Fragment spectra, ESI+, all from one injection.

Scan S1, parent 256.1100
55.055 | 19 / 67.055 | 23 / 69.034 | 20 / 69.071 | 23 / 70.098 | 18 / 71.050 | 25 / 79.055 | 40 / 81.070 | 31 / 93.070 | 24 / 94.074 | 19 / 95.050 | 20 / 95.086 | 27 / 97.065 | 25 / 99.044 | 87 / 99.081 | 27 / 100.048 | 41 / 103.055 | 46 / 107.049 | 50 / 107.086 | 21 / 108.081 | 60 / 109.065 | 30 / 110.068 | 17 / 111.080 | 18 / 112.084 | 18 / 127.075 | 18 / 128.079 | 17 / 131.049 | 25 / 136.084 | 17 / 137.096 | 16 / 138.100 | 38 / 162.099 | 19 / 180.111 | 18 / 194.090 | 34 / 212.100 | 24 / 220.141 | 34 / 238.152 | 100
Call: Ion formula probably C13H19ClNO2+. This scan alone may not settle the call. Elutes at 3.1 min.
Assigned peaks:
  137.096: C9H13O+
  131.049: C9H7O+
  127.075: C7H11O2+
  111.080: C7H11O+
  109.065: C7H9O+
  108.081: C7H10N+
  107.086: C8H11+
  107.049: C7H7O+
  103.055: C8H7+
  99.081: C6H11O+
  99.044: C5H7O2+
  97.065: C6H9O+
  95.086: C7H11+
  95.050: C6H7O+
  93.070: C7H9+
  81.070: C6H9+
  79.055: C6H7+
  71.050: C4H7O+
  69.071: C5H9+
  69.034: C4H5O+
  67.055: C5H7+
  55.055: C4H7+

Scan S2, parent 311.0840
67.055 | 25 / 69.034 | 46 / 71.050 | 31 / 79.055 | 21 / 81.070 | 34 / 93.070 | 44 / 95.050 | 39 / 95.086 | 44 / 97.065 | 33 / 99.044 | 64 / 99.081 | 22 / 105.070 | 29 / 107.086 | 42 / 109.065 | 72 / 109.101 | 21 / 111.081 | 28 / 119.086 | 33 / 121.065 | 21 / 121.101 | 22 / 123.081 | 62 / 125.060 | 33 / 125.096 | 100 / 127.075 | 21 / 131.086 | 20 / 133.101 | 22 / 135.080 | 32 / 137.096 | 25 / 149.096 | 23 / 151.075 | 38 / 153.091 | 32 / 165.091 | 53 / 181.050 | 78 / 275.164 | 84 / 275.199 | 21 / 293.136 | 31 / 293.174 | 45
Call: Fragments with one fitting formula: 131.086 C10H11+, 119.086 C9H11+, 109.101 C8H13+, 107.086 C8H11+, 105.070 C8H9+, 95.086 C7H11+, 93.070 C7H9+, 81.070 C6H9+, 79.055 C6H7+, 71.050 C4H7O+, 69.034 C4H5O+, 67.055 C5H7+. No formula scored well. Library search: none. Elutes at 3.1 min.

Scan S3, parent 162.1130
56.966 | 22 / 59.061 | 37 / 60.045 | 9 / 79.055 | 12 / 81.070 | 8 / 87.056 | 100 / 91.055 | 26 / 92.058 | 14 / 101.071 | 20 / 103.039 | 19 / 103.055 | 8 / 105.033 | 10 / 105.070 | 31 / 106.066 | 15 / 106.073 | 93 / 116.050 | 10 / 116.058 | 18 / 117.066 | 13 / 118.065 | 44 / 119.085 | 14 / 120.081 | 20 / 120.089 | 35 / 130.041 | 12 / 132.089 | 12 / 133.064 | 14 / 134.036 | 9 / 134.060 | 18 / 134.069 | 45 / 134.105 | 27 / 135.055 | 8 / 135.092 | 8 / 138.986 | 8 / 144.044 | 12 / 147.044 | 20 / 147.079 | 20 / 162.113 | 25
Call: Ion formula probably C7H16NO3+. Some main peaks are unassigned, so the spectrum may be mixed. Elutes at 3.1 min.

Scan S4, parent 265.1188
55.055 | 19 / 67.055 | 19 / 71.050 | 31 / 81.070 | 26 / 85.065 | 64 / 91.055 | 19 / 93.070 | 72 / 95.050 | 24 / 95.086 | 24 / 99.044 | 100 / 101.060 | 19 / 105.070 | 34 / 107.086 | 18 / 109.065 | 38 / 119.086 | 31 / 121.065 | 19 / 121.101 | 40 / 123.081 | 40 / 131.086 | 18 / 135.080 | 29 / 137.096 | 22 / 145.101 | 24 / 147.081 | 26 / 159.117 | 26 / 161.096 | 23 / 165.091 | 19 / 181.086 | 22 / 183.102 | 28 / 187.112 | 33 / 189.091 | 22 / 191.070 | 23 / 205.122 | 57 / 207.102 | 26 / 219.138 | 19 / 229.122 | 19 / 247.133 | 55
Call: Likely Phenylacetylglutamine, NC(=O)CCC(NC(=O)Cc1ccccc1)C(=O)O (C13H16N2O4, [M+H]+). Class: Carboxylic acids and derivatives. This scan alone may not settle the call. Elutes at 3.1 min.
Assigned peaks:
  207.102: C12H15O3+ (loss of CH2N2O)
  191.070: C11H11O3+ (loss of C2H6N2O)
  189.091: C12H13O2+ (loss of CH4N2O2)
  183.102: C10H15O3+ (loss of C3H2N2O)
  181.086: C10H13O3+ (loss of C3H4N2O)
  165.091: C10H13O2+
  161.096: C11H13O+
  159.117: C12H15+
  147.081: C10H11O+
  145.101: C11H13+
  137.096: C9H13O+
  135.080: C9H11O+
  131.086: C10H11+
  123.081: C8H11O+
  121.065: C8H9O+
  119.086: C9H11+
  109.065: C7H9O+
  107.086: C8H11+
  105.070: C8H9+
  101.060: C5H9O2+
  99.044: C5H7O2+
  95.086: C7H11+
  95.050: C6H7O+
  93.070: C7H9+
  91.055: C7H7+ benzyl/tropylium
  85.065: C5H9O+
  81.070: C6H9+
  71.050: C4H7O+
  67.055: C5H7+
  55.055: C4H7+
Possible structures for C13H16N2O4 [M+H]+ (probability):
  Phenylacetylglutamine, NC(=O)CCC(NC(=O)Cc1ccccc1)C(=O)O: 0.75
  something else: 0.25

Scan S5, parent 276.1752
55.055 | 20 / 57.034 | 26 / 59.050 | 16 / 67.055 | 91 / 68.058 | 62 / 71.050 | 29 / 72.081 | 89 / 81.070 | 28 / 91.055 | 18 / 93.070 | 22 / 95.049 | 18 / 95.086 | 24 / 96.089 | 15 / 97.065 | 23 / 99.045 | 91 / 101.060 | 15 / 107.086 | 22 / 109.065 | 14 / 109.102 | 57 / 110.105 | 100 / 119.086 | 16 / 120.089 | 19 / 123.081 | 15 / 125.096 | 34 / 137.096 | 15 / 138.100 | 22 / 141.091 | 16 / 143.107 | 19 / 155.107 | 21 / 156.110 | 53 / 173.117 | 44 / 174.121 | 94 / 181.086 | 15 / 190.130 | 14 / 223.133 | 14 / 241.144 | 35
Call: Fragments with one fitting formula: 119.086 C9H11+, 109.102 C8H13+, 95.086 C7H11+, 93.070 C7H9+, 91.055 C7H7+, 81.070 C6H9+, 72.081 C4H10N+, 71.050 C4H7O+, 67.055 C5H7+, 59.050 C3H7O+, 57.034 C3H5O+, 55.055 C4H7+. No formula scored well. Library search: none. Elutes at 3.1 min.

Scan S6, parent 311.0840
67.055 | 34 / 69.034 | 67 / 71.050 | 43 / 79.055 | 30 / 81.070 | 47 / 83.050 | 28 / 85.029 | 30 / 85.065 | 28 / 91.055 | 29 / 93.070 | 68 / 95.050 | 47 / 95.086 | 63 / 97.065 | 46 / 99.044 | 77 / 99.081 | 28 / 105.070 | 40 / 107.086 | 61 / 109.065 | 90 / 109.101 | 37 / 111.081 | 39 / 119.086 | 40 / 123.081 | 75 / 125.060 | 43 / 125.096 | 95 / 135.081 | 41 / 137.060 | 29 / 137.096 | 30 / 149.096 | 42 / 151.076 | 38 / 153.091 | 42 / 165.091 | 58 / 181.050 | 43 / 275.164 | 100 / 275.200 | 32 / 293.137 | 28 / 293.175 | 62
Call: Fragments with one fitting formula: 119.086 C9H11+, 109.101 C8H13+, 107.086 C8H11+, 105.070 C8H9+, 95.086 C7H11+, 93.070 C7H9+, 91.055 C7H7+, 85.029 C4H5O2+, 83.050 C5H7O+, 81.070 C6H9+, 79.055 C6H7+, 71.050 C4H7O+, 69.034 C4H5O+, 67.055 C5H7+. No formula scored well. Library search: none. Elutes at 3.1 min.

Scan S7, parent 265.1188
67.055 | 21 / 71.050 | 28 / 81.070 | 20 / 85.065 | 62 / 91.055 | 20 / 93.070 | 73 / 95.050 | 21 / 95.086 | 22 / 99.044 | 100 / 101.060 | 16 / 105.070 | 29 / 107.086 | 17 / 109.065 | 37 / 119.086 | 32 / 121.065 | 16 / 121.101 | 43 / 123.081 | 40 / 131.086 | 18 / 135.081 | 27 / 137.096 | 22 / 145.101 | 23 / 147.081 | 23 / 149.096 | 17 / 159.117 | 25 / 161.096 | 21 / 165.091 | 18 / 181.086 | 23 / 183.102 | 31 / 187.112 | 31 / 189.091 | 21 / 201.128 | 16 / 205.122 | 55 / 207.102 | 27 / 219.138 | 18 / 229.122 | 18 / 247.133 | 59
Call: Likely Phenylacetylglutamine, NC(=O)CCC(NC(=O)Cc1ccccc1)C(=O)O (C13H16N2O4, [M+H]+). Class: Carboxylic acids and derivatives. This scan alone may not settle the call. Elutes at 3.1 min.
Assigned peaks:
  207.102: C12H15O3+ (loss of CH2N2O)
  189.091: C12H13O2+ (loss of CH4N2O2)
  183.102: C10H15O3+ (loss of C3H2N2O)
  181.086: C10H13O3+ (loss of C3H4N2O)
  165.091: C10H13O2+
  161.096: C11H13O+
  159.117: C12H15+
  149.096: C10H13O+
  147.081: C10H11O+
  145.101: C11H13+
  137.096: C9H13O+
  135.081: C9H11O+
  131.086: C10H11+
  123.081: C8H11O+
  121.065: C8H9O+
  119.086: C9H11+
  109.065: C7H9O+
  107.086: C8H11+
  105.070: C8H9+
  101.060: C5H9O2+
  99.044: C5H7O2+
  95.086: C7H11+
  95.050: C6H7O+
  93.070: C7H9+
  91.055: C7H7+ benzyl/tropylium
  85.065: C5H9O+
  81.070: C6H9+
  71.050: C4H7O+
  67.055: C5H7+
Possible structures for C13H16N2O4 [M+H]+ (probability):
  Phenylacetylglutamine, NC(=O)CCC(NC(=O)Cc1ccccc1)C(=O)O: 0.75
  something else: 0.25

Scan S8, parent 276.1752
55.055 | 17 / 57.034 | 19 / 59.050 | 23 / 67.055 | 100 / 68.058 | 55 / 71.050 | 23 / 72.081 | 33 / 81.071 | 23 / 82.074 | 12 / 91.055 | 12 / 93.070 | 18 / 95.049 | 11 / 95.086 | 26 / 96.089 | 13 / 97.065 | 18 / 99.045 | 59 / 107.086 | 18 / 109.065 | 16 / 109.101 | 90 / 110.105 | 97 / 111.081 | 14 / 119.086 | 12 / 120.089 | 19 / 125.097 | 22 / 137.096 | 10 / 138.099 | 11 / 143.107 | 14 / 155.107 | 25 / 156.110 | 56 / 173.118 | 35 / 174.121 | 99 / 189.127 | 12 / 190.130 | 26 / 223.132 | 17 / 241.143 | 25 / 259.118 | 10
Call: Fragments with one fitting formula: 119.086 C9H11+, 109.101 C8H13+, 95.086 C7H11+, 93.070 C7H9+, 91.055 C7H7+, 81.071 C6H9+, 72.081 C4H10N+, 71.050 C4H7O+, 67.055 C5H7+, 59.050 C3H7O+, 57.034 C3H5O+, 55.055 C4H7+. No formula scored well. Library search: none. Elutes at 3.1 min.

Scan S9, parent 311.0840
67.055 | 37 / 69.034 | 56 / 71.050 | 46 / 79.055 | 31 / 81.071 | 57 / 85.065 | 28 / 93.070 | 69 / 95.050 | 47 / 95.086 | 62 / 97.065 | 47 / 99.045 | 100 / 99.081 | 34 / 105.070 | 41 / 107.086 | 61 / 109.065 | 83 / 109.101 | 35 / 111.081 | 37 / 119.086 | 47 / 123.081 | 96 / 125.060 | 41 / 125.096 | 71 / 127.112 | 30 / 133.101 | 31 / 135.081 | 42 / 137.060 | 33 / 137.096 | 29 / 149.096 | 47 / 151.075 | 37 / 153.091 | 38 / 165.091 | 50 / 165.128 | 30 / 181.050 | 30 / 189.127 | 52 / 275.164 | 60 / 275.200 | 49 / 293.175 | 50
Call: Fragments with one fitting formula: 119.086 C9H11+, 109.101 C8H13+, 107.086 C8H11+, 105.070 C8H9+, 95.086 C7H11+, 93.070 C7H9+, 81.071 C6H9+, 79.055 C6H7+, 71.050 C4H7O+, 69.034 C4H5O+, 67.055 C5H7+. Ranked ion formulas (unconfirmed): C19H16ClO2+, score 0.36; C18H16O3P+, score 0.32. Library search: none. Elutes at 3.1 min.

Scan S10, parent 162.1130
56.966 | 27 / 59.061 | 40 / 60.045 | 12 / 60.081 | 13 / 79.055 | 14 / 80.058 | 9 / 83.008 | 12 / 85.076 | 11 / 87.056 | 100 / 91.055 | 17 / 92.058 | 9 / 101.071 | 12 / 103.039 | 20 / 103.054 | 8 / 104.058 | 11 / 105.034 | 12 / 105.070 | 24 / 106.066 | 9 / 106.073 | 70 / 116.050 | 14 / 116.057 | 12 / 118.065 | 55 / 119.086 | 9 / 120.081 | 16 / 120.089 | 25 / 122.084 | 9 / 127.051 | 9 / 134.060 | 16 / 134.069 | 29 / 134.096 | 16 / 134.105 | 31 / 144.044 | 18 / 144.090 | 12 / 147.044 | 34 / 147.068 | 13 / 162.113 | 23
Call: Ion formula probably C7H16NO3+. Some main peaks are unassigned, so the spectrum may be mixed. Elutes at 3.1 min.

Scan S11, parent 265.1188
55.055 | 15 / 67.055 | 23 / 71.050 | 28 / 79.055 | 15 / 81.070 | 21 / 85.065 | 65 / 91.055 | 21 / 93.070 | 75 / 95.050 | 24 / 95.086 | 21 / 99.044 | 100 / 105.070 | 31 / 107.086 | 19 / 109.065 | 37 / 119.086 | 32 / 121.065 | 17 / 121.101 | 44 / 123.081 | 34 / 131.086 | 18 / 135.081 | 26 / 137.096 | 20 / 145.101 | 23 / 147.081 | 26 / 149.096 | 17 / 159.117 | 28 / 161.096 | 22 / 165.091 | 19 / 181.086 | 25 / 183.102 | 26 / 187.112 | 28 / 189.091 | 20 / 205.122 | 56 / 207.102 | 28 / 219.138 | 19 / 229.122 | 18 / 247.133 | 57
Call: Likely Phenylacetylglutamine, NC(=O)CCC(NC(=O)Cc1ccccc1)C(=O)O (C13H16N2O4, [M+H]+). Class: Carboxylic acids and derivatives. This scan alone may not settle the call. Elutes at 3.1 min.
Assigned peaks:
  207.102: C12H15O3+ (loss of CH2N2O)
  189.091: C12H13O2+ (loss of CH4N2O2)
  183.102: C10H15O3+ (loss of C3H2N2O)
  181.086: C10H13O3+ (loss of C3H4N2O)
  165.091: C10H13O2+
  161.096: C11H13O+
  159.117: C12H15+
  149.096: C10H13O+
  147.081: C10H11O+
  145.101: C11H13+
  137.096: C9H13O+
  135.081: C9H11O+
  131.086: C10H11+
  123.081: C8H11O+
  121.065: C8H9O+
  119.086: C9H11+
  109.065: C7H9O+
  107.086: C8H11+
  105.070: C8H9+
  99.044: C5H7O2+
  95.086: C7H11+
  95.050: C6H7O+
  93.070: C7H9+
  91.055: C7H7+ benzyl/tropylium
  85.065: C5H9O+
  81.070: C6H9+
  79.055: C6H7+
  71.050: C4H7O+
  67.055: C5H7+
  55.055: C4H7+
Possible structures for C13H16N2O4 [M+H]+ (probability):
  Phenylacetylglutamine, NC(=O)CCC(NC(=O)Cc1ccccc1)C(=O)O: 0.75
  something else: 0.25

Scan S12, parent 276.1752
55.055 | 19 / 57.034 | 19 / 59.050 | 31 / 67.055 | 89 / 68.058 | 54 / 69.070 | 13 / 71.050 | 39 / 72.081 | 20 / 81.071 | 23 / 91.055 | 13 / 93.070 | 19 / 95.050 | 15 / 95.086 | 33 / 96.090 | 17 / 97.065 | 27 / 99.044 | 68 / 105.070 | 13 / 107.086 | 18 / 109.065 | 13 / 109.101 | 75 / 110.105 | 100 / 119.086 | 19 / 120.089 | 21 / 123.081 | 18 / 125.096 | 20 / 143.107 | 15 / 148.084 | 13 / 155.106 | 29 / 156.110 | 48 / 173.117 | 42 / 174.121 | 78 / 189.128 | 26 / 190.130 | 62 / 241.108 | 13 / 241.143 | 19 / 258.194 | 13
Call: Fragments with one fitting formula: 119.086 C9H11+, 109.101 C8H13+, 105.070 C8H9+, 95.086 C7H11+, 93.070 C7H9+, 91.055 C7H7+, 81.071 C6H9+, 72.081 C4H10N+, 71.050 C4H7O+, 69.070 C5H9+, 67.055 C5H7+, 59.050 C3H7O+, 57.034 C3H5O+, 55.055 C4H7+. No formula scored well. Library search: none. Elutes at 3.1 min.

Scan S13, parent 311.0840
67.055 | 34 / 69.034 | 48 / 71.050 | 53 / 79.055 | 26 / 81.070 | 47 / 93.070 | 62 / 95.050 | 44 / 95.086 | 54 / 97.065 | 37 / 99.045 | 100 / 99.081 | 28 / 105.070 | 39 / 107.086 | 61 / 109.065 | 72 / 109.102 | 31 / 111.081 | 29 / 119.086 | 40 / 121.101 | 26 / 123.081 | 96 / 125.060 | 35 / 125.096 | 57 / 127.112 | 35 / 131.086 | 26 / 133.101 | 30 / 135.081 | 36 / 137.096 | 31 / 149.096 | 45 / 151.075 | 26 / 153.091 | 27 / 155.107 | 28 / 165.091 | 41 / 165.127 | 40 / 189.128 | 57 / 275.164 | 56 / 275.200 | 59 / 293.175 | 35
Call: Fragments with one fitting formula: 131.086 C10H11+, 119.086 C9H11+, 109.102 C8H13+, 107.086 C8H11+, 105.070 C8H9+, 95.086 C7H11+, 93.070 C7H9+, 81.070 C6H9+, 79.055 C6H7+, 71.050 C4H7O+, 69.034 C4H5O+, 67.055 C5H7+. No formula scored well. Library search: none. Elutes at 3.1 min.

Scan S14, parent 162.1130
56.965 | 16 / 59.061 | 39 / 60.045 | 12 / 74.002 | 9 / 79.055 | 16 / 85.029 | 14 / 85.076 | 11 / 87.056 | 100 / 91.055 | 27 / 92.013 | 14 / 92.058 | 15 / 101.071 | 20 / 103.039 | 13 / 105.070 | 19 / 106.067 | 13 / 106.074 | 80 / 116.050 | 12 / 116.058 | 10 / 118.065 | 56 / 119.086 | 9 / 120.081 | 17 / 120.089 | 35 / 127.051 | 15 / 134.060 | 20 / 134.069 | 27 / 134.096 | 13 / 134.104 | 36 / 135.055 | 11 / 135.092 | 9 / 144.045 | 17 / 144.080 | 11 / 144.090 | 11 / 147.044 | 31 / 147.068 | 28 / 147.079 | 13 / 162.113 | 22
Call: Ion formula probably C7H16NO3+. Elutes at 3.1 min.

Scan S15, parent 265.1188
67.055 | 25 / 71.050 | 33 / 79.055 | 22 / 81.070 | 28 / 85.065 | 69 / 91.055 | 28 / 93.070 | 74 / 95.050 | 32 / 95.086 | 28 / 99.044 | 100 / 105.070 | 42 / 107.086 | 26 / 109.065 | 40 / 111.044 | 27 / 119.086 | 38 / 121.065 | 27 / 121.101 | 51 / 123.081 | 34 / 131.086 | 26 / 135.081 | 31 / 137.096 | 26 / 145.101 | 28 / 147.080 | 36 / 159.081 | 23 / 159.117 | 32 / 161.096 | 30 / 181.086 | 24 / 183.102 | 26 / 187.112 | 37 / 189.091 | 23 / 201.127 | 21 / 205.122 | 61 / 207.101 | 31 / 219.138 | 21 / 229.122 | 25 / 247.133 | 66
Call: Likely Phenylacetylglutamine, NC(=O)CCC(NC(=O)Cc1ccccc1)C(=O)O (C13H16N2O4, [M+H]+). Class: Carboxylic acids and derivatives. This scan alone may not settle the call. Elutes at 3.1 min.
Assigned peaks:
  207.101: C12H15O3+ (loss of CH2N2O)
  189.091: C12H13O2+ (loss of CH4N2O2)
  183.102: C10H15O3+ (loss of C3H2N2O)
  181.086: C10H13O3+ (loss of C3H4N2O)
  161.096: C11H13O+
  159.117: C12H15+
  159.081: C11H11O+
  147.080: C10H11O+
  145.101: C11H13+
  137.096: C9H13O+
  135.081: C9H11O+
  131.086: C10H11+
  123.081: C8H11O+
  121.065: C8H9O+
  119.086: C9H11+
  111.044: C6H7O2+
  109.065: C7H9O+
  107.086: C8H11+
  105.070: C8H9+
  99.044: C5H7O2+
  95.086: C7H11+
  95.050: C6H7O+
  93.070: C7H9+
  91.055: C7H7+ benzyl/tropylium
  85.065: C5H9O+
  81.070: C6H9+
  79.055: C6H7+
  71.050: C4H7O+
  67.055: C5H7+
Possible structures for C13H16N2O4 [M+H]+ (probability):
  Phenylacetylglutamine, NC(=O)CCC(NC(=O)Cc1ccccc1)C(=O)O: 0.75
  something else: 0.25

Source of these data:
Source given for the study: chemicals
Acquired on: Q Exactive Plus
Time: 45 min
Setting: Metal surface
Material: carnitine
Dose: 100 uM
Project: Swabbing Project Massive Documents data
Tags: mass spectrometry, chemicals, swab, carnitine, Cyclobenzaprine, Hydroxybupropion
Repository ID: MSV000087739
